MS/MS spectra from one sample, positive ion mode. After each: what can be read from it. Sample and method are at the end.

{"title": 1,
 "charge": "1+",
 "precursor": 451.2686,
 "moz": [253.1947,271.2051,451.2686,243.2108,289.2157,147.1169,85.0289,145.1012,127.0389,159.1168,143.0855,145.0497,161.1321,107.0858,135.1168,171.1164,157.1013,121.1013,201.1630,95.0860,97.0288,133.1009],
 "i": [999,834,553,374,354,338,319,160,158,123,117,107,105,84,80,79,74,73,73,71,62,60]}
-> Tentative composition C25H39O7+. May be an in-source fragment. Estimated probability 0.79. RT 4.7 min.
Fragment ions: 451.2686: C25H39O7+ (precursor) | 289.2157: C19H29O2+ (C6H10O5 lost) | 271.2051: C19H27O+ (C6H12O6 lost) | 253.1947: C19H25+ (C6H14O7 lost) | 243.2108: C18H27+ | 201.1630: C15H21+ | 171.1164: C13H15+ | 161.1321: C12H17+ | 159.1168: C12H15+ | 157.1013: C12H13+ | 147.1169: C11H15+ | 145.1012: C11H13+ | 145.0497: C6H9O4+ | 143.0855: C11H11+ | 135.1168: C10H15+ | 133.1009: C10H13+ | 127.0389: C6H7O3+ | 121.1013: C9H13+ | 107.0858: C8H11+ | 97.0288: C5H5O2+ | 95.0860: C7H11+ | 85.0289: C4H5O2+

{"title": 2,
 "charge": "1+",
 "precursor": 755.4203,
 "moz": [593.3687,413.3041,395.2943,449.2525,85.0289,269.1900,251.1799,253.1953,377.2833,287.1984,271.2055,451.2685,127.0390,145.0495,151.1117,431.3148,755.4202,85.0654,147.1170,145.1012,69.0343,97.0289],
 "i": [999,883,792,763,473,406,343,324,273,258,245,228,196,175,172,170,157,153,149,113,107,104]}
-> [M+H-H2O]+ of C39H64O15; a weak lead is CC(CCC1(O)OC2CC3C4CC=C5CC(OC6OC(CO)C(O)C(O)C6O)CC(O)C5(C)C4CCC3(C)C2C1C)COC1OC(CO)C(O)C(O)C1O or something close to it. Class: Steroids and steroid derivatives. Estimated probability 0.51. RT 4.7 min.
Fragment ions: 755.4202: C39H63O14+ (precursor) | 593.3687: C33H53O9+ (C6H10O5 lost) | 451.2685: C25H39O7+ | 449.2525: C25H37O7+ | 431.3148: C27H43O4+ | 413.3041: C27H41O3+ | 395.2943: C27H39O2+ | 377.2833: C27H37O+ | 271.2055: C19H27O+ | 269.1900: C19H25O+ | 253.1953: C19H25+ | 251.1799: C19H23+ | 151.1117: C10H15O+ | 147.1170: C11H15+ | 145.1012: C11H13+ | 145.0495: C6H9O4+ | 127.0390: C6H7O3+ | 97.0289: C5H5O2+ | 85.0654: C5H9O+ | 85.0289: C4H5O2+ | 69.0343: C4H5O+

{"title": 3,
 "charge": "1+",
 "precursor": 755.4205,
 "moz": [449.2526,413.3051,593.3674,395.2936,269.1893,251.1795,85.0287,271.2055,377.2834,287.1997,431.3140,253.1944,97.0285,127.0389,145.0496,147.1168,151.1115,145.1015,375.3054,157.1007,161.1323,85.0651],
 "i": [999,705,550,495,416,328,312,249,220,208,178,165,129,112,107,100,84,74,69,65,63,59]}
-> [M+H-H2O]+ of C39H64O15; a weak lead is CC(CCC1(O)OC2CC3C4CC=C5CC(OC6OC(CO)C(O)C(O)C6O)CC(O)C5(C)C4CCC3(C)C2C1C)COC1OC(CO)C(O)C(O)C1O or something close to it. Class: Steroids and steroid derivatives. Estimated probability 0.51. RT 4.7 min.
Fragment ions: 593.3674: C33H53O9+ (C6H10O5 lost) | 449.2526: C25H37O7+ | 431.3140: C27H43O4+ | 413.3051: C27H41O3+ | 395.2936: C27H39O2+ | 377.2834: C27H37O+ | 375.3054: C28H39+ | 287.1997: C19H27O2+ | 271.2055: C19H27O+ | 269.1893: C19H25O+ | 253.1944: C19H25+ | 251.1795: C19H23+ | 161.1323: C12H17+ | 157.1007: C12H13+ | 151.1115: C10H15O+ | 147.1168: C11H15+ | 145.1015: C11H13+ | 145.0496: C6H9O4+ | 127.0389: C6H7O3+ | 97.0285: C5H5O2+ | 85.0651: C5H9O+ | 85.0287: C4H5O2+

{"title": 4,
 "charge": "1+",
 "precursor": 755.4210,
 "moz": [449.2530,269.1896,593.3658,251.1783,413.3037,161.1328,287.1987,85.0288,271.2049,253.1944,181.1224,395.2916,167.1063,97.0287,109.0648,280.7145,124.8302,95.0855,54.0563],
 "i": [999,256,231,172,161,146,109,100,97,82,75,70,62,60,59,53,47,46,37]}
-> [M+H-H2O]+ of C39H64O15; a weak lead is CC(CCC1(O)OC2CC3C4CC=C5CC(OC6OC(CO)C(O)C(O)C6O)CC(O)C5(C)C4CCC3(C)C2C1C)COC1OC(CO)C(O)C(O)C1O or something close to it. Class: Steroids and steroid derivatives. Estimated probability 0.50. RT 4.7 min.
Fragment ions: 593.3658: C33H53O9+ (C6H10O5 lost) | 449.2530: C25H37O7+ | 413.3037: C27H41O3+ | 271.2049: C19H27O+ | 269.1896: C19H25O+ | 253.1944: C19H25+ | 251.1783: C19H23+ | 181.1224: C11H17O2+ | 167.1063: C10H15O2+ | 161.1328: C12H17+ | 109.0648: C7H9O+ | 97.0287: C5H5O2+ | 95.0855: C7H11+ | 85.0288: C4H5O2+

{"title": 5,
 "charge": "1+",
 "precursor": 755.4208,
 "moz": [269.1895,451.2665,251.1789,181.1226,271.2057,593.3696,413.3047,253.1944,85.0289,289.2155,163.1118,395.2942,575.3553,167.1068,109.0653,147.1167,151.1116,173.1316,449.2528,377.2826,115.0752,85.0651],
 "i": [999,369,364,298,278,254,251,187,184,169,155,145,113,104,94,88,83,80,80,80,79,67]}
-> Ion C39H63O14+, likely [M+H]+ of C39H62O14; structure open. Class: Steroids and steroid derivatives. Estimated probability 0.72. RT 4.7 min.
Candidates, with the chance of each: CC1=C(CCC(C)COC2OC(CO)C(O)C(O)C2O)OC2CC3C4CC=C5CC(OC6OC(CO)C(O)C(O)C6O)CC(O)C5(C)C4CCC3(C)C12 as [M+H]+ 0.22 | CC1=C(CCC(C)COC2OC(CO)C(O)C(O)C2O)OC2CC3C4CC=C5CC(O)CC(OC6OC(CO)C(O)C(O)C6O)C5(C)C4CCC3(C)C12 as [M+H]+ (in silico) 0.08 | CC(CCC1(O)OC2CC3C4CC=C5CC(OC6OC(CO)C(O)C(O)C6O)CC(O)C5(C)C4CCC3(C)C2C1C)COC1OC(CO)C(O)C(O)C1O as [M+H-H2O]+ 0.05 | none of these 0.65
Fragment ions: 593.3696: C33H53O9+ (C6H10O5 lost) | 575.3553: C33H51O8+ (C6H12O6 lost) | 451.2665: C25H39O7+ | 449.2528: C25H37O7+ | 413.3047: C27H41O3+ | 395.2942: C27H39O2+ | 377.2826: C27H37O+ | 289.2155: C19H29O2+ | 271.2057: C19H27O+ | 269.1895: C19H25O+ | 253.1944: C19H25+ | 251.1789: C19H23+ | 181.1226: C11H17O2+ | 173.1316: C13H17+ | 167.1068: C10H15O2+ | 163.1118: C11H15O+ | 151.1116: C10H15O+ | 147.1167: C11H15+ | 115.0752: C6H11O2+ | 109.0653: C7H9O+ | 85.0651: C5H9O+ | 85.0289: C4H5O2+

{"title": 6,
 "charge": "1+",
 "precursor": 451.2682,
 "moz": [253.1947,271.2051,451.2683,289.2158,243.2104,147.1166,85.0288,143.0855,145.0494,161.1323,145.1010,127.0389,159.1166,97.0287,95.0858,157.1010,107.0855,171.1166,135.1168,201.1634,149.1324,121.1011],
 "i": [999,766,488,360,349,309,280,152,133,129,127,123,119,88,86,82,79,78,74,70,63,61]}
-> Tentative composition C25H39O7+. May be an in-source fragment. Estimated probability 0.79. RT 4.8 min.
Fragment ions: 451.2683: C25H39O7+ (precursor) | 289.2158: C19H29O2+ (C6H10O5 lost) | 271.2051: C19H27O+ (C6H12O6 lost) | 253.1947: C19H25+ (C6H14O7 lost) | 243.2104: C18H27+ | 201.1634: C15H21+ | 171.1166: C13H15+ | 161.1323: C12H17+ | 159.1166: C12H15+ | 157.1010: C12H13+ | 149.1324: C11H17+ | 147.1166: C11H15+ | 145.1010: C11H13+ | 145.0494: C6H9O4+ | 143.0855: C11H11+ | 135.1168: C10H15+ | 127.0389: C6H7O3+ | 121.1011: C9H13+ | 107.0855: C8H11+ | 97.0287: C5H5O2+ | 95.0858: C7H11+ | 85.0288: C4H5O2+

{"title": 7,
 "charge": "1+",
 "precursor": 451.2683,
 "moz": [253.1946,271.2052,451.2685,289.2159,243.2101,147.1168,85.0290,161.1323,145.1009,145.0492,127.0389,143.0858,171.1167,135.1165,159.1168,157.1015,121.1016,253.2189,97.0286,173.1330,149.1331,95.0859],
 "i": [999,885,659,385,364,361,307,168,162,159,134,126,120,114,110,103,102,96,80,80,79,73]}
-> Tentative composition C25H39O7+. May be an in-source fragment. Estimated probability 0.79. RT 4.8 min.
Fragment ions: 451.2685: C25H39O7+ (precursor) | 289.2159: C19H29O2+ (C6H10O5 lost) | 271.2052: C19H27O+ (C6H12O6 lost) | 253.1946: C19H25+ (C6H14O7 lost) | 243.2101: C18H27+ | 173.1330: C13H17+ | 171.1167: C13H15+ | 161.1323: C12H17+ | 159.1168: C12H15+ | 157.1015: C12H13+ | 149.1331: C11H17+ | 147.1168: C11H15+ | 145.1009: C11H13+ | 145.0492: C6H9O4+ | 143.0858: C11H11+ | 135.1165: C10H15+ | 127.0389: C6H7O3+ | 121.1016: C9H13+ | 97.0286: C5H5O2+ | 95.0859: C7H11+ | 85.0290: C4H5O2+

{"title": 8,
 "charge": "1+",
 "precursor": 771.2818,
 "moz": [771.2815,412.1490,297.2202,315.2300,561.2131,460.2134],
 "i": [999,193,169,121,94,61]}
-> Ion C37H48NaO16+, likely [M+Na]+ of C37H48O16; structure open. This scan alone may not settle the call. Estimated probability 0.82. RT 4.8 min.
Candidates for C37H48O16 [M+Na]+, with the chance of each: COc1cc(C(O)C(CO)Oc2c(OC)cc(C3Oc4c(OC)cc(CCCO)cc4C3CO)cc2OC)ccc1OC1OC(CO)C(O)C(O)C1O (in silico) 0.10 | COc1cc(CC2COC(c3cc(OC)c(OC(CO)C(O)c4ccc(OC5OC(CO)C(O)C(O)C5O)c(OC)c4)c(OC)c3)C2CO)ccc1O (in silico) 0.06 | none of these 0.84
Fragment ions: 771.2815: C37H48NaO16+ (precursor) | 561.2131: C23H38NaO14+ | 412.1490: C21H25NaO7+• | 297.2202: C21H29O+

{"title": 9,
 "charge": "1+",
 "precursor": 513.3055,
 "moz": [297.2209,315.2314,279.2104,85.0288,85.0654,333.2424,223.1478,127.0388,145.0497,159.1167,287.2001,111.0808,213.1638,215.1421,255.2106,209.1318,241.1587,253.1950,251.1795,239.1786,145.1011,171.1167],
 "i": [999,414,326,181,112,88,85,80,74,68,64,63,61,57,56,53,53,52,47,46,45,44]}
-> Ion C27H45O9+, likely [M+H]+ of C27H44O9; structure open. Class: Steroids and steroid derivatives. Estimated probability 0.96. RT 4.9 min.
Fragment ions: 333.2424: C21H33O3+ (C6H12O6 lost) | 315.2314: C21H31O2+ (C6H14O7 lost) | 287.2001: C19H27O2+ | 279.2104: C21H27+ | 255.2106: C19H27+ | 253.1950: C19H25+ | 251.1795: C19H23+ | 241.1587: C17H21O+ | 239.1786: C18H23+ | 223.1478: C17H19+ | 215.1421: C15H19O+ | 213.1638: C16H21+ | 209.1318: C16H17+ | 171.1167: C13H15+ | 159.1167: C12H15+ | 145.1011: C11H13+ | 145.0497: C6H9O4+ | 127.0388: C6H7O3+ | 111.0808: C7H11O+ | 85.0654: C5H9O+ | 85.0288: C4H5O2+

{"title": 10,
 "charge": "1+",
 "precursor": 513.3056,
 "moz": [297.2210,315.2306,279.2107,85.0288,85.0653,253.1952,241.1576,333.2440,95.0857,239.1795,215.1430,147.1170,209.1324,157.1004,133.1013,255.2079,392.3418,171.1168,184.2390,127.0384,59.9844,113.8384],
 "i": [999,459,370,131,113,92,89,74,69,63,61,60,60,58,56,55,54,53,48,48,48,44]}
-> Ion C27H45O9+, likely [M+H]+ of C27H44O9; structure open. Class: Steroids and steroid derivatives. Estimated probability 0.94. RT 4.9 min.
Fragment ions: 315.2306: C21H31O2+ (C6H14O7 lost) | 279.2107: C21H27+ | 253.1952: C19H25+ | 241.1576: C17H21O+ | 239.1795: C18H23+ | 215.1430: C15H19O+ | 209.1324: C16H17+ | 171.1168: C13H15+ | 157.1004: C12H13+ | 147.1170: C11H15+ | 133.1013: C10H13+ | 127.0384: C6H7O3+ | 95.0857: C7H11+ | 85.0653: C5H9O+ | 85.0288: C4H5O2+

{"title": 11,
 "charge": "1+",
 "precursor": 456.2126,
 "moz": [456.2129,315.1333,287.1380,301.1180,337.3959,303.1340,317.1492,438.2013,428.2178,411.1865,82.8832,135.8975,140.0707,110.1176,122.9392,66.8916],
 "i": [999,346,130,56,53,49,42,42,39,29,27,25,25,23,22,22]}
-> Ion C24H30N3O6+, likely [M+H]+ of C24H29N3O6; structure open. Estimated probability 0.83. RT 4.9 min.
Fragment ions: 456.2129: C24H30N3O6+ (precursor) | 438.2013: C24H28N3O5+ (H2O lost) | 428.2178: C23H30N3O5+ (CO lost) | 317.1492: C17H21N2O4+ (C7H9NO2 lost) | 315.1333: C17H19N2O4+ (C7H11NO2 lost) | 303.1340: C16H19N2O4+ (C8H11NO2 lost) | 301.1180: C16H17N2O4+ (C8H13NO2 lost) | 287.1380: C16H19N2O3+ (C8H11NO3 lost) | 140.0707: C7H10NO2+

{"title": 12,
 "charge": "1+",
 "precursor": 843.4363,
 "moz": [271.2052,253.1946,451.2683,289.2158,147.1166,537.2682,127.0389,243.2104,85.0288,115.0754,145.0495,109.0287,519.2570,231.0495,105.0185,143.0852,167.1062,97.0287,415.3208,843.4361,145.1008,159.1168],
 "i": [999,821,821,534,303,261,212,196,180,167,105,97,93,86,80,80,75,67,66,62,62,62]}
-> Ion C42H67O17+, likely [M+H]+ of C42H66O17; structure open. Class: Steroids and steroid derivatives. Estimated probability 0.85. RT 5.0 min.
Fragment ions: 843.4361: C42H67O17+ (precursor) | 537.2682: C28H41O10+ | 519.2570: C28H39O9+ | 451.2683: C25H39O7+ | 415.3208: C27H43O3+ | 289.2158: C19H29O2+ | 271.2052: C19H27O+ | 253.1946: C19H25+ | 243.2104: C18H27+ | 231.0495: C9H11O7+ | 167.1062: C10H15O2+ | 159.1168: C12H15+ | 147.1166: C11H15+ | 145.1008: C11H13+ | 145.0495: C6H9O4+ | 143.0852: C11H11+ | 127.0389: C6H7O3+ | 115.0754: C6H11O2+ | 109.0287: C6H5O2+ | 105.0185: C3H5O4+ | 97.0287: C5H5O2+ | 85.0288: C4H5O2+

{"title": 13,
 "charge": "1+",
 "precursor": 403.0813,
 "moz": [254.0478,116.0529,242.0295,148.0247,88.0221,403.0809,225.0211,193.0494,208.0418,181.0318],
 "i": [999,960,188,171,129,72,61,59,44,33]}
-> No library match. Formula candidates: C15H19N2O9S+ 0.51. The first would be C15H18N2O9S as [M+H]+. If C15H19N2O9S+: assigned ions: 254.0478 C11H12NO4S+, 242.0295 C9H8NO7+, 225.0211 C10H9O4S+, 208.0418 C10H10NO2S+, 193.0494 C10H9O4+, 148.0247 C4H6NO5+, 116.0529 C5H10NS+, 88.0221 C3H6NS+. RT 5.0 min.

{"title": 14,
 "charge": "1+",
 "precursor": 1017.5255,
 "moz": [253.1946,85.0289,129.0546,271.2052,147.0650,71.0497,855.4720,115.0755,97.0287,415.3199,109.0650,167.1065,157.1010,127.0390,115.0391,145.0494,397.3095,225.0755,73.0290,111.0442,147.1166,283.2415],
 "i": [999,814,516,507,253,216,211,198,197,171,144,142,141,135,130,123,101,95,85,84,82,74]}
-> [M+H-H2O]+ of C50H82O22; a weak lead is coreajaponins A, CC(CCC1(O)OC2CC3C4CC=C5CC(OC6OC(CO)C(OC7OCC(O)C(O)C7O)C(O)C6OC6OC(C)C(O)C(O)C6O)CCC5(C)C4CCC3(C)C2C1C)COC1OC(CO)C(O)C(O)C1O or something close to it. Class: Steroids and steroid derivatives. Estimated probability 0.52. RT 5.0 min.
Fragment ions: 855.4720: C44H71O16+ (C6H10O5 lost) | 415.3199: C27H43O3+ | 397.3095: C27H41O2+ | 283.2415: C21H31+ | 271.2052: C19H27O+ | 253.1946: C19H25+ | 225.0755: C11H13O5+ | 167.1065: C10H15O2+ | 157.1010: C12H13+ | 147.1166: C11H15+ | 147.0650: C6H11O4+ | 145.0494: C6H9O4+ | 129.0546: C6H9O3+ | 127.0390: C6H7O3+ | 115.0755: C6H11O2+ | 115.0391: C5H7O3+ | 111.0442: C6H7O2+ | 109.0650: C7H9O+ | 97.0287: C5H5O2+ | 85.0289: C4H5O2+ | 73.0290: C3H5O2+ | 71.0497: C4H7O+

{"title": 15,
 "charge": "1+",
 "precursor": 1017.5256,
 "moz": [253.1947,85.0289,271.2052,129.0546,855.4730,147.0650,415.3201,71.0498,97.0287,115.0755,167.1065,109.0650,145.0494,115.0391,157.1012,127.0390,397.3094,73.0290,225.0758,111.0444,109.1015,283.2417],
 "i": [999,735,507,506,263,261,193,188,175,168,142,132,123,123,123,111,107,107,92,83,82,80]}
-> [M+H-H2O]+ of C50H82O22; a weak lead is coreajaponins A, CC(CCC1(O)OC2CC3C4CC=C5CC(OC6OC(CO)C(OC7OCC(O)C(O)C7O)C(O)C6OC6OC(C)C(O)C(O)C6O)CCC5(C)C4CCC3(C)C2C1C)COC1OC(CO)C(O)C(O)C1O or something close to it. Class: Steroids and steroid derivatives. Estimated probability 0.52. RT 5.0 min.
Fragment ions: 855.4730: C44H71O16+ (C6H10O5 lost) | 415.3201: C27H43O3+ | 397.3094: C27H41O2+ | 283.2417: C21H31+ | 271.2052: C19H27O+ | 253.1947: C19H25+ | 225.0758: C11H13O5+ | 167.1065: C10H15O2+ | 157.1012: C12H13+ | 147.0650: C6H11O4+ | 145.0494: C6H9O4+ | 129.0546: C6H9O3+ | 127.0390: C6H7O3+ | 115.0755: C6H11O2+ | 115.0391: C5H7O3+ | 111.0444: C6H7O2+ | 109.1015: C8H13+ | 109.0650: C7H9O+ | 97.0287: C5H5O2+ | 85.0289: C4H5O2+ | 73.0290: C3H5O2+ | 71.0498: C4H7O+

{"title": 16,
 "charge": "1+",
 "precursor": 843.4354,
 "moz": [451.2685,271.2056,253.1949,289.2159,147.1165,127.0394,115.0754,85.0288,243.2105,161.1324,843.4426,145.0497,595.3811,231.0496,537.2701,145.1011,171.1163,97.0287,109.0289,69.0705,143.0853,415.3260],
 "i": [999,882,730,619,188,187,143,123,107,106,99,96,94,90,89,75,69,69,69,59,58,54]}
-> Ion C42H67O17+, likely [M+H]+ of C42H66O17; structure open. Class: Steroids and steroid derivatives. Estimated probability 0.84. RT 5.0 min.
Fragment ions: 843.4426: C42H67O17+ (precursor) | 595.3811: C33H55O9+ | 537.2701: C28H41O10+ | 451.2685: C25H39O7+ | 289.2159: C19H29O2+ | 271.2056: C19H27O+ | 253.1949: C19H25+ | 243.2105: C18H27+ | 231.0496: C9H11O7+ | 171.1163: C13H15+ | 161.1324: C12H17+ | 147.1165: C11H15+ | 145.1011: C11H13+ | 145.0497: C6H9O4+ | 143.0853: C11H11+ | 127.0394: C6H7O3+ | 115.0754: C6H11O2+ | 109.0289: C6H5O2+ | 97.0287: C5H5O2+ | 85.0288: C4H5O2+ | 69.0705: C5H9+

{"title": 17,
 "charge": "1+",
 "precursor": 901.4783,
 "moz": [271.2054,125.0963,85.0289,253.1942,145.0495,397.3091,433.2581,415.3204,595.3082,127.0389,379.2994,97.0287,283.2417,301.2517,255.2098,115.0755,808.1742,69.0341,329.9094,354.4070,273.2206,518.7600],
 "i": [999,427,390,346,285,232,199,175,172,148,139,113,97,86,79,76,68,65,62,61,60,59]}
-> [M+H-H2O]+ of C45H74O19; a weak lead is CC(CCC1(O)OC2CC3C4CC=C5CC(OC6OC(CO)C(O)C(O)C6OC6OC(CO)C(O)C(O)C6O)CCC5(C)C4CCC3(C)C2C1C)COC1OC(CO)C(O)C(O)C1O or something close to it. Class: Steroids and steroid derivatives. Estimated probability 0.52. RT 5.1 min.
Fragment ions: 595.3082: C31H47O11+ | 433.2581: C25H37O6+ | 415.3204: C27H43O3+ | 397.3091: C27H41O2+ | 379.2994: C27H39O+ | 301.2517: C21H33O+ | 283.2417: C21H31+ | 273.2206: C19H29O+ | 271.2054: C19H27O+ | 255.2098: C19H27+ | 253.1942: C19H25+ | 145.0495: C6H9O4+ | 127.0389: C6H7O3+ | 125.0963: C8H13O+ | 115.0755: C6H11O2+ | 97.0287: C5H5O2+ | 85.0289: C4H5O2+ | 69.0341: C4H5O+

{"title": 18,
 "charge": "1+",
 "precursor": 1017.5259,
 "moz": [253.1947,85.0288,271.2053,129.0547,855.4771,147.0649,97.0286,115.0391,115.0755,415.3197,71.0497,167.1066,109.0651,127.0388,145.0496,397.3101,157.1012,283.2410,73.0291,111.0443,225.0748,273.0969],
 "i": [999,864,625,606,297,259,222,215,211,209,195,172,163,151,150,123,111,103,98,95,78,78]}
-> [M+H-H2O]+ of C50H82O22; a weak lead is coreajaponins A, CC(CCC1(O)OC2CC3C4CC=C5CC(OC6OC(CO)C(OC7OCC(O)C(O)C7O)C(O)C6OC6OC(C)C(O)C(O)C6O)CCC5(C)C4CCC3(C)C2C1C)COC1OC(CO)C(O)C(O)C1O or something close to it. Class: Steroids and steroid derivatives. Estimated probability 0.52. RT 5.1 min.
Fragment ions: 415.3197: C27H43O3+ | 397.3101: C27H41O2+ | 283.2410: C21H31+ | 273.0969: C12H17O7+ | 271.2053: C19H27O+ | 253.1947: C19H25+ | 225.0748: C11H13O5+ | 167.1066: C10H15O2+ | 157.1012: C12H13+ | 147.0649: C6H11O4+ | 145.0496: C6H9O4+ | 129.0547: C6H9O3+ | 127.0388: C6H7O3+ | 115.0755: C6H11O2+ | 115.0391: C5H7O3+ | 111.0443: C6H7O2+ | 109.0651: C7H9O+ | 97.0286: C5H5O2+ | 85.0288: C4H5O2+ | 73.0291: C3H5O2+ | 71.0497: C4H7O+

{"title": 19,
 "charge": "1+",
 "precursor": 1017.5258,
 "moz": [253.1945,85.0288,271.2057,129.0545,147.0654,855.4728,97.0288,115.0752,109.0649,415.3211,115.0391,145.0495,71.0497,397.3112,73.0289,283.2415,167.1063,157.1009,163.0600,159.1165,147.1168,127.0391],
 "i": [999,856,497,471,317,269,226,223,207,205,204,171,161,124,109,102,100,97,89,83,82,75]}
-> [M+H-H2O]+ of C50H82O22; a weak lead is coreajaponins A, CC(CCC1(O)OC2CC3C4CC=C5CC(OC6OC(CO)C(OC7OCC(O)C(O)C7O)C(O)C6OC6OC(C)C(O)C(O)C6O)CCC5(C)C4CCC3(C)C2C1C)COC1OC(CO)C(O)C(O)C1O or something close to it. Class: Steroids and steroid derivatives. Estimated probability 0.52. RT 5.1 min.
Fragment ions: 855.4728: C44H71O16+ (C6H10O5 lost) | 415.3211: C27H43O3+ | 397.3112: C27H41O2+ | 283.2415: C21H31+ | 271.2057: C19H27O+ | 253.1945: C19H25+ | 167.1063: C10H15O2+ | 163.0600: C6H11O5+ | 159.1165: C12H15+ | 157.1009: C12H13+ | 147.1168: C11H15+ | 147.0654: C6H11O4+ | 145.0495: C6H9O4+ | 129.0545: C6H9O3+ | 127.0391: C6H7O3+ | 115.0752: C6H11O2+ | 115.0391: C5H7O3+ | 109.0649: C7H9O+ | 97.0288: C5H5O2+ | 85.0288: C4H5O2+ | 73.0289: C3H5O2+ | 71.0497: C4H7O+

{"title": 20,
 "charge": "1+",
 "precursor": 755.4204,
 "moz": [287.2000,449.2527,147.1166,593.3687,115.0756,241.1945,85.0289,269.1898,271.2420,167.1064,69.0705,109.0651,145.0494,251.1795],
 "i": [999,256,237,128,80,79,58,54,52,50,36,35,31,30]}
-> Ion C39H63O14+, likely [M+H]+ of C39H62O14; structure open. Class: Steroids and steroid derivatives. Estimated probability 0.73. RT 5.1 min.
Candidates, with the chance of each: Pamaqueside, CC1CCC2(OC1)OC1CC3C4CCC5CC(OC6OC(CO)C(OC7OC(CO)C(O)C(O)C7O)C(O)C6O)CCC5(C)C4C(=O)CC3(C)C1C2C as [M+H]+ 0.34 | CC1=C(CCC(C)COC2OC(CO)C(O)C(O)C2O)OC2CC3C4CC=C5CC(OC6OC(CO)C(O)C(O)C6O)CC(O)C5(C)C4CCC3(C)C12 as [M+H]+ 0.05 | CC(CCC1(O)OC2CC3C4CC=C5CC(OC6OC(CO)C(O)C(O)C6O)CC(O)C5(C)C4CCC3(C)C2C1C)COC1OC(CO)C(O)C(O)C1O as [M+H-H2O]+ 0.05 | none of these 0.56
Fragment ions: 593.3687: C33H53O9+ (C6H10O5 lost) | 449.2527: C25H37O7+ | 287.2000: C19H27O2+ | 271.2420: C20H31+ | 269.1898: C19H25O+ | 241.1945: C18H25+ | 167.1064: C10H15O2+ | 147.1166: C11H15+ | 115.0756: C6H11O2+ | 85.0289: C4H5O2+

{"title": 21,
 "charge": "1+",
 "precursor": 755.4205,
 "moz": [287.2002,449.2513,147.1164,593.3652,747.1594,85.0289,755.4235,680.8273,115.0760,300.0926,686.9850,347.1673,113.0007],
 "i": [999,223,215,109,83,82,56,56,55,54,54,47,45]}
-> Ion C39H63O14+, likely [M+H]+ of C39H62O14; structure open. Class: Steroids and steroid derivatives. Estimated probability 0.70. RT 5.1 min.
Candidates, with the chance of each: Pamaqueside, CC1CCC2(OC1)OC1CC3C4CCC5CC(OC6OC(CO)C(OC7OC(CO)C(O)C(O)C7O)C(O)C6O)CCC5(C)C4C(=O)CC3(C)C1C2C as [M+H]+ 0.34 | CC1=C(CCC(C)COC2OC(CO)C(O)C(O)C2O)OC2CC3C4CC=C5CC(OC6OC(CO)C(O)C(O)C6O)CC(O)C5(C)C4CCC3(C)C12 as [M+H]+ 0.05 | CC(CCC1(O)OC2CC3C4CC=C5CC(OC6OC(CO)C(O)C(O)C6O)CC(O)C5(C)C4CCC3(C)C2C1C)COC1OC(CO)C(O)C(O)C1O as [M+H-H2O]+ 0.05 | none of these 0.56
Fragment ions: 755.4235: C39H63O14+ (precursor) | 593.3652: C33H53O9+ (C6H10O5 lost) | 449.2513: C25H37O7+ | 287.2002: C19H27O2+ | 147.1164: C11H15+ | 115.0760: C6H11O2+ | 85.0289: C4H5O2+

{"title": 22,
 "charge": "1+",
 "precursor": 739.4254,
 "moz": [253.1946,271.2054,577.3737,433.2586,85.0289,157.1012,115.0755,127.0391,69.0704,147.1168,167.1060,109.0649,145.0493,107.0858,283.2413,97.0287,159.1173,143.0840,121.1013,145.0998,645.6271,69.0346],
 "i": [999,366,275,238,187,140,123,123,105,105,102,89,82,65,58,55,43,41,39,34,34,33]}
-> Ion C39H63O13+, likely [M+H]+ of C39H62O13; structure open. Class: Steroids and steroid derivatives. Estimated probability 0.78. RT 5.1 min.
Candidates, with the chance of each: Funkioside C, CC1CCC2(OC1)OC1CC3C4CC=C5CC(OC6OC(CO)C(OC7OC(CO)C(O)C(O)C7O)C(O)C6O)CCC5(C)C4CCC3(C)C1C2C as [M+H]+ 0.09 | CC(CCC1(O)OC2CC3C4CC=C5CC(OC6OC(CO)C(O)C(O)C6O)CCC5(C)C4CCC3(C)C2C1C)COC1OC(CO)C(O)C(O)C1O as [M+H-H2O]+ 0.08 | Melongoside F, CC1CCC2(OC1)OC1CC3C4CC=C5CC(OC6OC(CO)C(O)C(O)C6OC6OC(CO)C(O)C(O)C6O)CCC5(C)C4CCC3(C)C1C2C as [M+H]+ 0.05 | none of these 0.78
Fragment ions: 577.3737: C33H53O8+ (C6H10O5 lost) | 433.2586: C25H37O6+ | 283.2413: C21H31+ | 271.2054: C19H27O+ | 253.1946: C19H25+ | 167.1060: C10H15O2+ | 159.1173: C12H15+ | 157.1012: C12H13+ | 147.1168: C11H15+ | 145.0493: C6H9O4+ | 127.0391: C6H7O3+ | 115.0755: C6H11O2+ | 109.0649: C7H9O+ | 107.0858: C8H11+ | 97.0287: C5H5O2+ | 85.0289: C4H5O2+ | 69.0704: C5H9+

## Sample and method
Sample origin: Cordyline fruticosa
MS platform: Orbitrap Fusion
Material: flower
Setting: botanical garden, adult live plants
Title: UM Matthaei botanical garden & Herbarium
